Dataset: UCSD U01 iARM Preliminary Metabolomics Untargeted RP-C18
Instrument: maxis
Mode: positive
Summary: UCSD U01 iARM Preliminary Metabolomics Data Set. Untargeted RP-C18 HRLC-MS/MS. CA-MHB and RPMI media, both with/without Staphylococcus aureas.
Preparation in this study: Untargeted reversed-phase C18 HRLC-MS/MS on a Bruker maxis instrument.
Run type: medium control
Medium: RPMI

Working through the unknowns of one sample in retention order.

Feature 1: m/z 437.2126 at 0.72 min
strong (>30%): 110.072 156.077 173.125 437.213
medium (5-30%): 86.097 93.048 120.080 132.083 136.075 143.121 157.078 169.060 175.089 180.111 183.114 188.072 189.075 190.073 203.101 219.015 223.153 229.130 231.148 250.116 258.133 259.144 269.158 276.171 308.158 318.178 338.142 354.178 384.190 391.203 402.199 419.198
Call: Small ions: 86.097 C5H12N+.

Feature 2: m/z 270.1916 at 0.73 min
strong (>30%): 183.149 [C10H19N2O+] 211.144 [C11H19N2O2+]
medium (5-30%): 85.078 87.100 95.088 [C7H11+] 96.065 97.075 [C5H9N2+] 98.062 [C5H8NO+] 99.057 [C4H7N2O+] 108.082 [C7H10N+] 113.108 [C6H13N2+] 122.094 [C3H12N3O2+] 124.075 125.068 126.098 128.118 [C6H14N3+] 131.001 131.058 135.089 138.128 [C9H16N+] 139.129 141.102 [C7H13N2O+] 142.107 149.072 152.075 154.070 154.115 166.123 [C10H16NO+] 181.059 184.151 201.920 212.148 222.160 229.102 253.165 [C12H21N4O2+] 270.189
Call: C12H24N5O2+; most likely C12H23N5O2 as [M+H]+. No structure assigned. Class: Carboxylic acids and derivatives. A better scan would help confirm this. Confidence 0.84.
Ranked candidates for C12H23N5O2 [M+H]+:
cyclo(L-Leu-Arg), CC(C)CC1NC(=O)C(CCCNC(=N)N)NC1=O (49%)
CCC(C)C1NC(=O)C(CCCNC(=N)N)NC1=O (in silico) (4%)
other (47%)

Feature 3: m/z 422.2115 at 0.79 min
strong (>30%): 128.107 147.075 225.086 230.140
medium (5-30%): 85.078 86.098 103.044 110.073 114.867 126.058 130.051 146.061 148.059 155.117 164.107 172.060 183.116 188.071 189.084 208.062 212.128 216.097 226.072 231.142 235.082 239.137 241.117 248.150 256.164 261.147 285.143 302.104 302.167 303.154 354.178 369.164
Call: Small ions: 147.075 C5H11N2O3+, 86.098 C5H12N+. Candidate ion formulas, none certain: C21H32N3O4S+ (95% of fragment height).

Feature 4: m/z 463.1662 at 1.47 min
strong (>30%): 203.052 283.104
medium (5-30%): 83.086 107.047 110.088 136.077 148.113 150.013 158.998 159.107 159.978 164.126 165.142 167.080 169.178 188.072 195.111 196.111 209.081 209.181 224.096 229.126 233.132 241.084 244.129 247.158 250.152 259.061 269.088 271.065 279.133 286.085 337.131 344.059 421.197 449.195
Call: Precursor loses C6H12O6 to 283.104. Small ions: 83.086 C6H11+.

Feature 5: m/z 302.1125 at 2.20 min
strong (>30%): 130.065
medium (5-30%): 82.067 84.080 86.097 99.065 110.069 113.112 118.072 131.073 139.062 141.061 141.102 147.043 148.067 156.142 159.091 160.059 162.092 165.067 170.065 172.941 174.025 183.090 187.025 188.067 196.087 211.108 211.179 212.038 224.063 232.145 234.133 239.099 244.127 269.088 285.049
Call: Small ions: 99.065 C3H7N4+, 86.097 C5H12N+, 84.080 C5H10N+.

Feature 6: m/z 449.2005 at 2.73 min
strong (>30%): 350.128 [C17H20NO7+] 449.197
medium (5-30%): 85.036 112.076 [C6H10NO+] 116.072 [C5H10NO2+] 122.073 147.912 155.041 156.092 179.117 190.979 199.101 201.121 [C7H18N2NaO3+] 206.091 [C8H13N3NaO2+] 209.049 215.082 233.124 235.138 237.126 253.083 263.130 267.070 270.048 278.914 284.083 [C9H15N3NaO6+] 300.190 306.108 322.175 328.193 351.131 368.988 372.138 373.965 405.172 [C17H26N4NaO6+] 414.286 433.199
Call: Tentative composition C19H30N4NaO7+. Another ion of the same compound would help confirm this. Confidence 0.80.

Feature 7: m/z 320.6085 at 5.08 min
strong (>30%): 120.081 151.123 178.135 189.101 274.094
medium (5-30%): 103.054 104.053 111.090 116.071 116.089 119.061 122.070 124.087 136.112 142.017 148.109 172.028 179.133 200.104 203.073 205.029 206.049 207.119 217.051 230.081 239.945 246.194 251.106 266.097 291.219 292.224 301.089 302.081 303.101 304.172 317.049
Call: Small ions: 116.071 C5H10NO2+.

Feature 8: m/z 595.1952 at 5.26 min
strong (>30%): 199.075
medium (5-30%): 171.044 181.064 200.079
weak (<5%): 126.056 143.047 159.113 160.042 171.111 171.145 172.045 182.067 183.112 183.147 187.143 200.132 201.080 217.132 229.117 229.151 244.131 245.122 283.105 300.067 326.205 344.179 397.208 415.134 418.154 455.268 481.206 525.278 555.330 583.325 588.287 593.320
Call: Candidate ion formulas, none certain: C21H36N2NaO16+ (87% of fragment height).

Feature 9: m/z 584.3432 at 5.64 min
strong (>30%): 197.167 [C11H21N2O+] 263.137 264.142 360.190 361.190
medium (5-30%): 86.101 98.100 120.081 [C8H10N+] 144.122 154.164 155.118 [C8H15N2O+] 169.174 170.142 195.110 [C5H15N4O4+] 197.127 198.165 212.125 [C6H18N3O5+] 215.137 217.130 [C8H17N4O3+] 225.162 [C12H21N2O2+] 227.173 229.154 [C11H21N2O3+] 232.154 245.122 263.202 [C17H27O2+] 272.993 329.188 349.733 374.985 376.188 395.970 396.116 405.204 449.144 467.030 479.228
Call: C31H46N5O6+; most likely C31H45N5O6 as [M+H]+. No structure assigned. Class: Polypeptides. A better scan would help confirm this. Confidence 0.87.

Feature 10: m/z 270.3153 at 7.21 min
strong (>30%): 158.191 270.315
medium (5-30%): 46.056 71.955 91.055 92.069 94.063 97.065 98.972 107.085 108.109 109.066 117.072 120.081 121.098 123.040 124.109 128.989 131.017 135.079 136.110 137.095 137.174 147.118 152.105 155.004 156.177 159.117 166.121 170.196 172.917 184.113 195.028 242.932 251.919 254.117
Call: Tentative composition C18H40N+.

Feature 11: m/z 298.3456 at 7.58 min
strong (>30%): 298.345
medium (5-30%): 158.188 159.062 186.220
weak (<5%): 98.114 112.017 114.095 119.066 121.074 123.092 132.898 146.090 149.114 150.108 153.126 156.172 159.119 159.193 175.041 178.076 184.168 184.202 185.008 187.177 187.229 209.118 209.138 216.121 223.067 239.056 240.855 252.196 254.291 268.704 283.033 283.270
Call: Tentative composition C20H44N+. A better scan would help confirm this.

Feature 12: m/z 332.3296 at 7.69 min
strong (>30%): 91.055 [C7H7+] 240.268 [C16H34N+] 332.329 [C23H42N+ precursor]
medium (5-30%): 53.027 92.059 99.046 101.943 103.052 105.033 109.103 [C8H13+] 119.083 125.072 131.049 144.076 147.079 148.079 169.083 183.093 188.013 188.141 203.151 221.204 223.148 227.175 238.034 238.175 240.916 241.271 243.276 247.915 253.854 259.180 273.065 288.200 307.189 330.303
Call: Tentatively Benzyl-dimethyl-tetradecylammonium, CCCCCCCCCCCCCC[N+](C)(C)Cc1ccccc1 or a related isomer (C23H42N, [M]+). Confidence 0.61.
Ranked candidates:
Benzyl-dimethyl-tetradecylammonium, CCCCCCCCCCCCCC[N+](C)(C)Cc1ccccc1 as [M]+ (61%)
N-benzylhexadecan-1-amine, CCCCCCCCCCCCCCCCNCc1ccccc1 as [M+H]+ (3%)
other (36%)

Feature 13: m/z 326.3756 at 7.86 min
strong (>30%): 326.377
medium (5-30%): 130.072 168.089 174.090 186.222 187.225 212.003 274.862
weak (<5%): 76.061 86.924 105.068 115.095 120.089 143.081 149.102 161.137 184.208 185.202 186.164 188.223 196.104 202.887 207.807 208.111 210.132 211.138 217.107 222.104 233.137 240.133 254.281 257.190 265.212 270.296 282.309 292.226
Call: Tentative composition C22H48N+. A better scan would help confirm this.

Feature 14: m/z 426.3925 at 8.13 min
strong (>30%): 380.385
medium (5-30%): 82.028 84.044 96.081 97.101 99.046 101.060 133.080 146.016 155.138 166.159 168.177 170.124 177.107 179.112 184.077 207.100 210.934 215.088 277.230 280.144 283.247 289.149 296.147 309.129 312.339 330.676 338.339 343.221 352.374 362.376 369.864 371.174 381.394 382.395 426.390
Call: Precursor loses CH2O2 to 380.385. Small ions: 168.177 C11H22N+, 97.101 C7H13+.

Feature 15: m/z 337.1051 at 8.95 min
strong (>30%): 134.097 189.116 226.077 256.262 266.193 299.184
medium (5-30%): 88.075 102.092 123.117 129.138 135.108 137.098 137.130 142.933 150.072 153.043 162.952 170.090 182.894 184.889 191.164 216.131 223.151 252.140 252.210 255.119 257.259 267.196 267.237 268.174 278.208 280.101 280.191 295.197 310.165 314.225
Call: Small ions: 129.138 C7H17N2+, 88.075 C4H10NO+.
